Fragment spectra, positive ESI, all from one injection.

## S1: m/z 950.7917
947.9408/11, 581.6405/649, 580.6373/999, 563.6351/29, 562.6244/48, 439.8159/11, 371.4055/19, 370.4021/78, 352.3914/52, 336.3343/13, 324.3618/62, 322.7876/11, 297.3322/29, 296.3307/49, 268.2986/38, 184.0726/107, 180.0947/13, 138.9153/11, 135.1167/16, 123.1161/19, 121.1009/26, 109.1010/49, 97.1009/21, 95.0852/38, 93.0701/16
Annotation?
Tentative composition C57H108NO9+. A better scan would help confirm this. Retention 69.7 min.
Peak formulas, by exact mass: 109.1010: C8H13+; 184.0726: C9H12O4+•; 296.3307: C20H42N+; 324.3618: C22H46N+; 352.3914: C24H50N+; 370.4021: C24H52NO+; 562.6244: C39H80N+; 580.6373: C39H82NO+

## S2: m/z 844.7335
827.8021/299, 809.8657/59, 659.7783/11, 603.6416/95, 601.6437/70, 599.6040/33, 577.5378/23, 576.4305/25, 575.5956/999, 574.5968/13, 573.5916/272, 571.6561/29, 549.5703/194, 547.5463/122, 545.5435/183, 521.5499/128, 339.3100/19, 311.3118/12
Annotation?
Tentative composition C53H98NO6+. Retention 69.8 min.
Peak formulas, by exact mass: 547.5463: C37H71O2+; 573.5916: C40H77O+; 603.6416: C42H83O+

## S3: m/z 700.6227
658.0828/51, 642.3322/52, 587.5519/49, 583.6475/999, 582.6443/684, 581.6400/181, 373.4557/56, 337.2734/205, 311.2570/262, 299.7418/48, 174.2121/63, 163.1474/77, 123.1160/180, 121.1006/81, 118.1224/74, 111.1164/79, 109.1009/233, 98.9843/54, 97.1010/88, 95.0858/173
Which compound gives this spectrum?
Fragments with one fitting formula: 163.1474 C12H19+, 123.1160 C9H15+, 121.1006 C9H13+, 118.1224 C6H16NO+, 111.1164 C8H15+, 109.1009 C8H13+, 97.1010 C7H13+, 95.0858 C7H11+. Retention 69.8 min.

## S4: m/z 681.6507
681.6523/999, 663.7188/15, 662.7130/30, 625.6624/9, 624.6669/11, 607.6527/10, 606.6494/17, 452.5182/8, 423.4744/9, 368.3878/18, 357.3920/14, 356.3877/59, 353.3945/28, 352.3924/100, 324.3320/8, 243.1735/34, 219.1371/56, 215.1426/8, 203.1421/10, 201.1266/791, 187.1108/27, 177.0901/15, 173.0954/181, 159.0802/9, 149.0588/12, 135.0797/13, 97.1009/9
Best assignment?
Formula candidates: C42H85N2O4+ 0.18. Retention 69.8 min.

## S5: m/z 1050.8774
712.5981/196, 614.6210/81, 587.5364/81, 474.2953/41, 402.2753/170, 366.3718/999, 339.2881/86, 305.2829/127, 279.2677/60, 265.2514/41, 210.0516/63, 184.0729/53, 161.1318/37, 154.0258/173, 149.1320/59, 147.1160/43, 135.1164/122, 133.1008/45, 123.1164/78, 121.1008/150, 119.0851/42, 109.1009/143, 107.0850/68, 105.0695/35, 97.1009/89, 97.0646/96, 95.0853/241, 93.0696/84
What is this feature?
Fragments with one fitting formula: 149.1320 C11H17+, 135.1164 C10H15+, 123.1164 C9H15+, 121.1008 C9H13+, 109.1009 C8H13+, 107.0850 C8H11+, 97.1009 C7H13+, 95.0853 C7H11+, 93.0696 C7H9+. Retention 69.8 min.

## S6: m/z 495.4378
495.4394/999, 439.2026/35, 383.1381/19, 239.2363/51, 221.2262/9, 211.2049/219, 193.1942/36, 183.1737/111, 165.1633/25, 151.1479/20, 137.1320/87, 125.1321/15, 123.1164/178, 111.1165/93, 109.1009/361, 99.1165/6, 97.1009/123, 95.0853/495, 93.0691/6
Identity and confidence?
Tentative composition C31H59O4+. Retention 69.9 min.
Peak formulas, by exact mass: 95.0853: C7H11+; 97.1009: C7H13+; 109.1009: C8H13+; 111.1165: C8H15+; 123.1164: C9H15+; 137.1320: C10H17+; 151.1479: C11H19+; 165.1633: C12H21+; 183.1737: C12H23O+; 193.1942: C14H25+; 211.2049: C14H27O+; 239.2363: C16H31O+; 495.4394: precursor

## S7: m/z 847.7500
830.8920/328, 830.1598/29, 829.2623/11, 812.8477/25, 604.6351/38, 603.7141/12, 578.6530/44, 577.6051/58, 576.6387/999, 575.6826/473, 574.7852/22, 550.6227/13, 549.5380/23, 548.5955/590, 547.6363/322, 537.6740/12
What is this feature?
Tentative composition C53H100NO6+. The selected precursor is its M+1 isotope peak. Retention 69.9 min.

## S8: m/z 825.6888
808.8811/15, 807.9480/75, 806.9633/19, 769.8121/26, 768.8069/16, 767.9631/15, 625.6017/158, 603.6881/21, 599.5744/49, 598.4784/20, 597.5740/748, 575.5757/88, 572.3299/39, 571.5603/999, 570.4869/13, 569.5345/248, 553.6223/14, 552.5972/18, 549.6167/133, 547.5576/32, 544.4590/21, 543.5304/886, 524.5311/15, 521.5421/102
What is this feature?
C51H94NaO6+; most likely C51H94O6 as [M+Na]+. No structure assigned. Class: Glycerolipids. A better scan would help confirm this. Retention 70.0 min.
Peak formulas, by exact mass: 543.5304: C34H71O4+; 571.5603: C36H75O4+

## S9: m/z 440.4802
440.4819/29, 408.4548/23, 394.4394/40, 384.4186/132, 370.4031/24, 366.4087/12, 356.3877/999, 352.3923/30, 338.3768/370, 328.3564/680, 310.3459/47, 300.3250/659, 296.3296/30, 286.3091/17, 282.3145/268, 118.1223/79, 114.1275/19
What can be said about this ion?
Tentative composition C29H62NO+. A better scan would help confirm this. Retention 70.0 min.
Peak formulas, by exact mass: 118.1223: C6H16NO+; 282.3145: C19H40N+; 300.3250: C19H42NO+; 310.3459: C21H44N+; 328.3564: C21H46NO+; 338.3768: C23H48N+; 356.3877: C23H50NO+ (C6H12 lost); 384.4186: C25H54NO+ (C4H8 lost); 440.4819: precursor

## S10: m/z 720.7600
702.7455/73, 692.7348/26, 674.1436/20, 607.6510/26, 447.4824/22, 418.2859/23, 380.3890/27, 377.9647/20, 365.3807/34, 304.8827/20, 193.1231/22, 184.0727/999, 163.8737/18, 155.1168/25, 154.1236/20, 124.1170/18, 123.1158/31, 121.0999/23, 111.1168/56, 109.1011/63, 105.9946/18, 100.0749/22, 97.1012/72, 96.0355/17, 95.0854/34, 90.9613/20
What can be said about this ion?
Fragments with one fitting formula: 111.1168 C8H15+, 109.1011 C8H13+, 97.1012 C7H13+. Retention 70.0 min.

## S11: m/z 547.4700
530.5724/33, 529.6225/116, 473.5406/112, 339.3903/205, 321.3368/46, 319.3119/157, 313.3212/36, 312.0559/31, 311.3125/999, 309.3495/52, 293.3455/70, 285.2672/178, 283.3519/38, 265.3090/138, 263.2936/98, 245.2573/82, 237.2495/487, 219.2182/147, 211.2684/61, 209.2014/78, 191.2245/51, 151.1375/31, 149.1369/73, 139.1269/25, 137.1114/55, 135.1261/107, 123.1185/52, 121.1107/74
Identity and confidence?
The ion is C35H63O4+. A better scan would help confirm this. Much of the strong signal is not assigned to this ion. Retention 70.1 min.

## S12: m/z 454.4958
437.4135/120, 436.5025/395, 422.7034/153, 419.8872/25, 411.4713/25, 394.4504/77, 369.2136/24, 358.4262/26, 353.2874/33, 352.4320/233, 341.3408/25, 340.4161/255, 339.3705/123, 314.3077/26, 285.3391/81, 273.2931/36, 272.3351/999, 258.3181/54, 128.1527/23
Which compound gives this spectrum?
The ion is C30H64NO+. A better scan would help confirm this. Much of the strong signal is not assigned to this ion. Retention 70.2 min.

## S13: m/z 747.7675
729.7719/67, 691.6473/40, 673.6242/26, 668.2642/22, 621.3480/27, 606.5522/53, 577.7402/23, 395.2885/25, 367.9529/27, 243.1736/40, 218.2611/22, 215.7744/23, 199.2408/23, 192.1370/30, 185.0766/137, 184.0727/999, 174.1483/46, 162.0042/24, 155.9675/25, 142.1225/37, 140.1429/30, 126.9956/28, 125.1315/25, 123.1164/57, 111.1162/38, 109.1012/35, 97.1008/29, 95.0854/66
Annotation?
Fragments with one fitting formula: 123.1164 C9H15+, 95.0854 C7H11+. Retention 70.2 min.

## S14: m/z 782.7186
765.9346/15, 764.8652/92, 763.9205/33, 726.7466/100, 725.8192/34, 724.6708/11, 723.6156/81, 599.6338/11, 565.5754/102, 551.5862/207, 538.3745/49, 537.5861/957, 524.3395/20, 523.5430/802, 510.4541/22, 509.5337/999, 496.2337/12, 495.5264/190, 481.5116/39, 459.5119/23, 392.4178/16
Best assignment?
Tentative composition C48H96NO6+. Retention 70.2 min.
Peak formulas, by exact mass: 523.5430: C35H71O2+

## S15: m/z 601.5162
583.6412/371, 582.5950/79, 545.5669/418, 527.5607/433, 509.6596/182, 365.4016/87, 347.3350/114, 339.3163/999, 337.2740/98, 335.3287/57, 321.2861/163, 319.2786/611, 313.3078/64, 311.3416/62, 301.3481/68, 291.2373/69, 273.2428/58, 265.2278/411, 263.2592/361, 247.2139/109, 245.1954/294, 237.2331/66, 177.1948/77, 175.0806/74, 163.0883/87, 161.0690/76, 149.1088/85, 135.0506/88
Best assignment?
Tentative composition C39H69O4+. A better scan would help confirm this. Much of the strong signal is not assigned to this ion. Retention 70.2 min.

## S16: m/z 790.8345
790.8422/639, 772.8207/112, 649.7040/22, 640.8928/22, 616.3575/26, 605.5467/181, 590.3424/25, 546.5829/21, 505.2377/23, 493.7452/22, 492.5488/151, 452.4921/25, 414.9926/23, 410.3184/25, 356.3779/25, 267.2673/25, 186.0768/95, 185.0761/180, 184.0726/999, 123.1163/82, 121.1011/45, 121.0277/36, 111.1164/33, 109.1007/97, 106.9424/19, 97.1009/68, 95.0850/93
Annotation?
Fragments with one fitting formula: 123.1163 C9H15+, 109.1007 C8H13+, 97.1009 C7H13+, 95.0850 C7H11+. Retention 70.3 min.

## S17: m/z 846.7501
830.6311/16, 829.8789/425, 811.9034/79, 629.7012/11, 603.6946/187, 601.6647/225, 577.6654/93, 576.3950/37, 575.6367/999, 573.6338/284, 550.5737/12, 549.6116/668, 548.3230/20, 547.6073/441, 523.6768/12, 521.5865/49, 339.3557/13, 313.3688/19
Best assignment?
Tentative composition C53H100NO6+. Retention 70.3 min.
Peak formulas, by exact mass: 573.6338: C41H81+; 577.6654: C41H85+; 601.6647: C43H85+

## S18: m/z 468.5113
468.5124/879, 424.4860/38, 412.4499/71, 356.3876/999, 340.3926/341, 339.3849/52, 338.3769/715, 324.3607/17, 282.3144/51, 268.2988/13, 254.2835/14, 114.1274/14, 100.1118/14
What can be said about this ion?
C31H66NO+; most likely C31H66NO as [M]+. No structure assigned. Retention 70.3 min.
Peak formulas, by exact mass: 282.3144: C19H40N+; 338.3769: C23H48N+; 340.3926: C23H50N+; 356.3876: C23H50NO+; 412.4499: C27H58NO+ (C4H8 lost); 468.5124: precursor

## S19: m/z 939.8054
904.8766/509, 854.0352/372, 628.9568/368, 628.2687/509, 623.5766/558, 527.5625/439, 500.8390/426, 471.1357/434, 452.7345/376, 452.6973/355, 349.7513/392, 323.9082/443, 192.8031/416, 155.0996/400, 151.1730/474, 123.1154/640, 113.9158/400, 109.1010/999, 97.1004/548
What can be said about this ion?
Tentative composition C59H107N2O6+. Another ion of the same compound would help confirm this. Retention 70.4 min.

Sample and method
Organism or sample type: Homo sapiens
Mass spectrometer: LTQ Orbitrap Velos
Preparation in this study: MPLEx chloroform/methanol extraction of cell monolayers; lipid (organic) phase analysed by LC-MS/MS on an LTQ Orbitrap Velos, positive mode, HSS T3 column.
Material: primary human airway epithelial cells
Treatment: mock infection
Time: 36 h
Method: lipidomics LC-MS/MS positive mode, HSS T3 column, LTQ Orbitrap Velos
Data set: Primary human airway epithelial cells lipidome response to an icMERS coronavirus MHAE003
Keywords: omics, lipidomics, MERS-CoV, CoronaMassKB
